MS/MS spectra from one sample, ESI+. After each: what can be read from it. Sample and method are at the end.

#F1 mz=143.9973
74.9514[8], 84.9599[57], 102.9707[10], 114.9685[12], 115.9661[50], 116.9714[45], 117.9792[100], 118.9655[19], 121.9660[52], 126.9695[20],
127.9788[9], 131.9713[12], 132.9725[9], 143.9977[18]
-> Likely inorganic or metal-containing ion. Estimated probability 0.80. Observed at 884 s.

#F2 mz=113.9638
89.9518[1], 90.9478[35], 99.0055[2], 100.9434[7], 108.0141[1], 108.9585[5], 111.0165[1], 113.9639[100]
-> Likely inorganic or metal-containing ion. Estimated probability 0.80. Observed at 887 s.

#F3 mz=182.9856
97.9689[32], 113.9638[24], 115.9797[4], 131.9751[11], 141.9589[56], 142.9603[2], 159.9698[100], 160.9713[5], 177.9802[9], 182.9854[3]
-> Likely inorganic or metal-containing ion. Estimated probability 0.80. Observed at 887 s.

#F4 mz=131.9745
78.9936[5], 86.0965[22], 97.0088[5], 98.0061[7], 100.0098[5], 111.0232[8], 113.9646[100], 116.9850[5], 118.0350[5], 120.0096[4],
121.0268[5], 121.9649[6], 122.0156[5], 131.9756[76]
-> Likely inorganic or metal-containing ion. Estimated probability 0.80. Observed at 887 s.

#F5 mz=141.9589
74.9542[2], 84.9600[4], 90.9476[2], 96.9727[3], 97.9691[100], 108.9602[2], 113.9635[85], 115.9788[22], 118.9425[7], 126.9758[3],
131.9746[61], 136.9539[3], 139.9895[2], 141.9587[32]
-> Likely inorganic or metal-containing ion. Estimated probability 0.80. Observed at 887 s.

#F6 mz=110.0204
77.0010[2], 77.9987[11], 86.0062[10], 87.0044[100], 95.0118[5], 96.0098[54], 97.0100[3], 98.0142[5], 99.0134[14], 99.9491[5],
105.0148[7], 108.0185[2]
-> Probably not a sample metabolite as such: magnesium adduct ion, MgC2H7O2Na+. A better scan would help confirm this. Estimated probability 0.80. Observed at 889 s.

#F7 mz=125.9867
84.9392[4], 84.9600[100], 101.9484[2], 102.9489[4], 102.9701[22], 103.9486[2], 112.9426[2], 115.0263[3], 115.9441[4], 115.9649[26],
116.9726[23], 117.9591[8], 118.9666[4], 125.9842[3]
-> Likely inorganic or metal-containing ion. Estimated probability 0.80. Observed at 891 s.

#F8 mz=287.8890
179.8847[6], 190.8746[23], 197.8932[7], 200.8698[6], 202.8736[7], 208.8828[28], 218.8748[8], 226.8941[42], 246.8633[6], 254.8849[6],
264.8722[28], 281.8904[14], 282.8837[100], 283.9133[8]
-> Likely inorganic or metal-containing ion. Estimated probability 0.80. Observed at 892 s.

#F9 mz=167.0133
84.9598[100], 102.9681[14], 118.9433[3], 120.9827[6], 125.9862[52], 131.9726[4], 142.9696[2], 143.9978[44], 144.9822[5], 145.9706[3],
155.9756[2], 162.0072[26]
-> Probably not a sample metabolite as such: manganese adduct ion, MnC6H10NO+. Estimated probability 0.63. Observed at 892 s.

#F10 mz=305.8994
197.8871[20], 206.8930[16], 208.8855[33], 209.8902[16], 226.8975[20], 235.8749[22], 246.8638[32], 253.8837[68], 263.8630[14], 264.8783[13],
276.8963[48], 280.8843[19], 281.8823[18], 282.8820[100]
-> Likely inorganic or metal-containing ion. A better scan would help confirm this. Estimated probability 0.76. Observed at 892 s.

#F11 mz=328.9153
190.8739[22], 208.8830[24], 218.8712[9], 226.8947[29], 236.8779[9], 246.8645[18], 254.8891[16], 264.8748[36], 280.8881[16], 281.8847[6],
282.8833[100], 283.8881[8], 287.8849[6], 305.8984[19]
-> Likely inorganic or metal-containing ion. Estimated probability 0.80. Observed at 894 s.

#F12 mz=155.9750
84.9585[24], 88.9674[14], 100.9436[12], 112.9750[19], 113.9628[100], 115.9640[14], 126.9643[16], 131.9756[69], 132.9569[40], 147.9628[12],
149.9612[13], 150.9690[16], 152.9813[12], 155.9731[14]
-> Probably not a sample metabolite as such: iron adduct ion, FeC4H6NO2+. A better scan would help confirm this. Estimated probability 0.95. Observed at 895 s.

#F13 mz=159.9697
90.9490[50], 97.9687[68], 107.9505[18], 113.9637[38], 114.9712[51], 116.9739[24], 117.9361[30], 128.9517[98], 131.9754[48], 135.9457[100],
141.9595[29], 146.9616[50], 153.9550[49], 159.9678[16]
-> Likely inorganic or metal-containing ion. Estimated probability 0.80. Observed at 897 s.

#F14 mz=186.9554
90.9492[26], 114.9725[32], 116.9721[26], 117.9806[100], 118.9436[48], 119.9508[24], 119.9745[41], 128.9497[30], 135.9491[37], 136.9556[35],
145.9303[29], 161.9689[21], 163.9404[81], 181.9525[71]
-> Likely inorganic or metal-containing ion. Estimated probability 0.80. Observed at 899 s.

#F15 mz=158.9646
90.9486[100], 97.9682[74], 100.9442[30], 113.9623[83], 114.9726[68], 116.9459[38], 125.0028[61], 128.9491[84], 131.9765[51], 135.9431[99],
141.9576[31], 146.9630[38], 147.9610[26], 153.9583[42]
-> Likely inorganic or metal-containing ion. A better scan would help confirm this. Estimated probability 0.78. Observed at 899 s.

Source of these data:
Acquired on: maXis
Study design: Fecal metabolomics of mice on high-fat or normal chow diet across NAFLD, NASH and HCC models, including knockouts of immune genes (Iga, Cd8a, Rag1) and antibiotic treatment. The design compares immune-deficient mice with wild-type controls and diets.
Sample: run type: blank; method: reverse phase C18, ESI positive, maXis Impact HD
Data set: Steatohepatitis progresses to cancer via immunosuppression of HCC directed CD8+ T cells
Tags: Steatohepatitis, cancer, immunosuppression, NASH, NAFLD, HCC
